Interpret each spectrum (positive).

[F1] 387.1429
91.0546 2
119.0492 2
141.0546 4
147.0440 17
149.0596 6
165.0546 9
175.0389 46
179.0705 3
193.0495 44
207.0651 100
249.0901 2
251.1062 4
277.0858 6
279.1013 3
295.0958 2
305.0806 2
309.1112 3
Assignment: C21H23O7+; most likely C21H22O7 as [M+H]+. No structure assigned. Estimated probability 0.77. Eluted at 4.9 min.

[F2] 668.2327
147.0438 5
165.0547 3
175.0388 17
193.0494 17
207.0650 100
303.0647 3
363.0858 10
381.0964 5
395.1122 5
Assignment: Tentative composition C34H38NO13+. Estimated probability 0.70. Eluted at 5.4 min.

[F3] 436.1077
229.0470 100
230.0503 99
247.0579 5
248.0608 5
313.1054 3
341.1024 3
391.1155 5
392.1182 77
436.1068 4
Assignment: Neutral losses: CO2 to 392.1182. Tentative composition C22H20NaO8+. The selected precursor is its M+1 isotope peak. Eluted at 4.7 min.

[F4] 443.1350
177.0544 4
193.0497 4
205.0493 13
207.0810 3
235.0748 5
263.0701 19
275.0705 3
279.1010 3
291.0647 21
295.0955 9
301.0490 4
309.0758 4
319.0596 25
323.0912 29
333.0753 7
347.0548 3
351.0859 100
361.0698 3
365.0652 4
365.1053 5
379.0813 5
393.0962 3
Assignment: Tentative formulas, best first: C24H19N4O5+ 0.56. Eluted at 5.1 min.

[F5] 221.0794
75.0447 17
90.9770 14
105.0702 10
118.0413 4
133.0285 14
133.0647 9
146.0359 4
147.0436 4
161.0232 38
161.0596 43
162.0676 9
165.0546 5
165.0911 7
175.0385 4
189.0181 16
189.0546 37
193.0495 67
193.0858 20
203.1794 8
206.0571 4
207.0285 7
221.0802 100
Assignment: Neutral losses: CO to 193.0858, C2H4 to 193.0495, CH4O to 189.0546, C2H4O2 to 161.0596. C12H13O4+; most likely C12H12O4 as [M+H]+. No structure assigned. Estimated probability 0.77. Eluted at 4.7 min.

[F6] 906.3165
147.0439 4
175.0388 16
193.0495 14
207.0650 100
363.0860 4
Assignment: Tentative composition C46H52NO18+. Another ion of the same compound would help confirm this. Estimated probability 0.79. Eluted at 5.1 min.

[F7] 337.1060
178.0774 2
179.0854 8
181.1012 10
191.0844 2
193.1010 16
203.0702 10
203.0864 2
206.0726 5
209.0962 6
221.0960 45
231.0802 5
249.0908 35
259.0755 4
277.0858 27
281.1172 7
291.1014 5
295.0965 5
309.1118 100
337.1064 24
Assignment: Neutral losses: CO to 309.1118, C2H4O2 to 277.0858. Tentative composition C20H17O5+. Estimated probability 0.66. Eluted at 4.7 min.

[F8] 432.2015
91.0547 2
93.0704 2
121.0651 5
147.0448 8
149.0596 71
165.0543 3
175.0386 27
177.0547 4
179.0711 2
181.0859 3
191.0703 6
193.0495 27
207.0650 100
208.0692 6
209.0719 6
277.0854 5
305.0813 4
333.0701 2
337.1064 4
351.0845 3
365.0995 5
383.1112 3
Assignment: C23H30NO7+; most likely C23H26O7 as [M+NH4]+. No structure assigned. Estimated probability 0.88. Eluted at 5.0 min.

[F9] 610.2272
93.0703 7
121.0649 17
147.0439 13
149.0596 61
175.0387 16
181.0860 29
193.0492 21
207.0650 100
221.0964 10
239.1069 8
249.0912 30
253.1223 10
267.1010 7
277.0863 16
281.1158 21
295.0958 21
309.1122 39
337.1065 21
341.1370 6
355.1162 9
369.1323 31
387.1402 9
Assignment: C32H36NO11+; most likely C32H32O11 as [M+NH4]+. No structure assigned. Estimated probability 0.76. Eluted at 5.3 min.

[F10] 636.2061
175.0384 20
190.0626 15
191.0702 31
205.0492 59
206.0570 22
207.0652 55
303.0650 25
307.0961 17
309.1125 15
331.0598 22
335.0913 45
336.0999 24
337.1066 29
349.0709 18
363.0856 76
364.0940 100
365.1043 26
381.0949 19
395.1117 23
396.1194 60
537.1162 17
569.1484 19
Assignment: Tentative composition C33H34NO12+. A better scan would help confirm this. Estimated probability 0.76. Eluted at 5.2 min.

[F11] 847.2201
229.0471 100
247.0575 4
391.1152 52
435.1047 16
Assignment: Tentative composition C44H40NaO16+. Another ion of the same compound would help confirm this. Estimated probability 0.64. Eluted at 4.8 min.

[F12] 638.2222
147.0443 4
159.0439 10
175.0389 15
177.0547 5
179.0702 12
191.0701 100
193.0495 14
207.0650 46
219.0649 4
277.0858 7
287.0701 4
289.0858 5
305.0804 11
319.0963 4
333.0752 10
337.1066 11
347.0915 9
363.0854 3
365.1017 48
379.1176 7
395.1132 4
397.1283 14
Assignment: C33H36NO12+; most likely C33H32O12 as [M+NH4]+. No structure assigned. Estimated probability 0.88. Eluted at 5.0 min.

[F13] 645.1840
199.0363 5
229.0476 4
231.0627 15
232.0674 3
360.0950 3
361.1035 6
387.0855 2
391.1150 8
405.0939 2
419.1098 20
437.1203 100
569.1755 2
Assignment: Tentative composition C33H32NaO12+. The selected precursor is its M+2 isotope peak. Estimated probability 0.67. Eluted at 4.9 min.

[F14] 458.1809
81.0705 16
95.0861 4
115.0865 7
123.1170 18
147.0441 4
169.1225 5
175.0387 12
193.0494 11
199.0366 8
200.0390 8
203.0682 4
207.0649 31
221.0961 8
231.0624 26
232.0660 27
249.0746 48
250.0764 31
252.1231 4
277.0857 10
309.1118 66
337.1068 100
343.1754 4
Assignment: By mass alone: 169.1225 C10H17O2+, 123.1170 C9H15+, 115.0865 C5H11N2O+, 81.0705 C6H9+. Eluted at 4.7 min.

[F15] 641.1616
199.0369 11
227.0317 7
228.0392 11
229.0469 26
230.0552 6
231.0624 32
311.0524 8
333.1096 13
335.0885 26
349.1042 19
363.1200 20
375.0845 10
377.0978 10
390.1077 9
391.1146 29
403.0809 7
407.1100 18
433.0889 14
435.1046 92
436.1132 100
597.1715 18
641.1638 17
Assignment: Tentative composition C33H30NaO12+. Another ion of the same compound would help confirm this. Estimated probability 0.71. Eluted at 5.2 min.

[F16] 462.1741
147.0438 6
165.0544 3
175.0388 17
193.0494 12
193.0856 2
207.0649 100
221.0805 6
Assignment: C23H28NO9+; most likely C23H24O9 as [M+NH4]+. No structure assigned. Estimated probability 0.80. Eluted at 5.1 min.

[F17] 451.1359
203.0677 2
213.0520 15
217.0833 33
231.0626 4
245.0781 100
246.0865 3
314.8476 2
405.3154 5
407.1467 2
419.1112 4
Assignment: C23H24NaO8+; most likely C23H24O8 as [M+Na]+. No structure assigned. Estimated probability 0.85. Eluted at 5.3 min.

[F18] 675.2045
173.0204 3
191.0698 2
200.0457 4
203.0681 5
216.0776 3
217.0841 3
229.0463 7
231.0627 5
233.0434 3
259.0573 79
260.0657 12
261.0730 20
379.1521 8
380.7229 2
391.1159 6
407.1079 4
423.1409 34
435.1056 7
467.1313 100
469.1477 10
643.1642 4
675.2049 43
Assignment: C34H36NaO13+; most likely C34H36O13 as [M+Na]+. No structure assigned. Estimated probability 0.88. Eluted at 5.1 min.

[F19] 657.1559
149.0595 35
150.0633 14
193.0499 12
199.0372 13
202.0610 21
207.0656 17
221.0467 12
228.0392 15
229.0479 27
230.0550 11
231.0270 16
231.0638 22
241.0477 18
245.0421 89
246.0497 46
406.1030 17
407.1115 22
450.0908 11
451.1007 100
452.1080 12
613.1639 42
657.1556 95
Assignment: Tentative composition C33H30NaO13+. Another ion of the same compound would help confirm this. Estimated probability 0.51. Eluted at 5.0 min.

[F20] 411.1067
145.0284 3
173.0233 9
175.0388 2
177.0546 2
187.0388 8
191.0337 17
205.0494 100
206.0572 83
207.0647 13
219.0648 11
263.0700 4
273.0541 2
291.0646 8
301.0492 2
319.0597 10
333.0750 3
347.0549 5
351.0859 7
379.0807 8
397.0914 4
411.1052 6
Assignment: Tentative composition C22H19O8+. Estimated probability 0.52. Eluted at 5.2 min.

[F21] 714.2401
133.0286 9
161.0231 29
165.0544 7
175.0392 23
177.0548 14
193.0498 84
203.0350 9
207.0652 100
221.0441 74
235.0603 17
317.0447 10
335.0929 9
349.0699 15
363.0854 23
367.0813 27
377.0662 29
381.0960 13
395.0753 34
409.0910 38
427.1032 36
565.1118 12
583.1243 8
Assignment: C35H40NO15+; most likely C35H36O15 as [M+NH4]+. No structure assigned. Estimated probability 0.89. Eluted at 5.2 min.

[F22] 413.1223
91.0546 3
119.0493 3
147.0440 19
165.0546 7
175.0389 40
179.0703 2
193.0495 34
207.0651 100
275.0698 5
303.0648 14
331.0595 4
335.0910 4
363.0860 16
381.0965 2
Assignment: Tentative composition C22H21O8+. Estimated probability 0.59. Eluted at 5.2 min.

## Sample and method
Species: Stachytarpheta cayennensis
Acquired on: Q Exactive
Material: plant
Method: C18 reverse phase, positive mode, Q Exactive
Extract: methanol-water (4:1)
Latitude and longitude as deposited: 21.63 N, 158.04 W
Dataset: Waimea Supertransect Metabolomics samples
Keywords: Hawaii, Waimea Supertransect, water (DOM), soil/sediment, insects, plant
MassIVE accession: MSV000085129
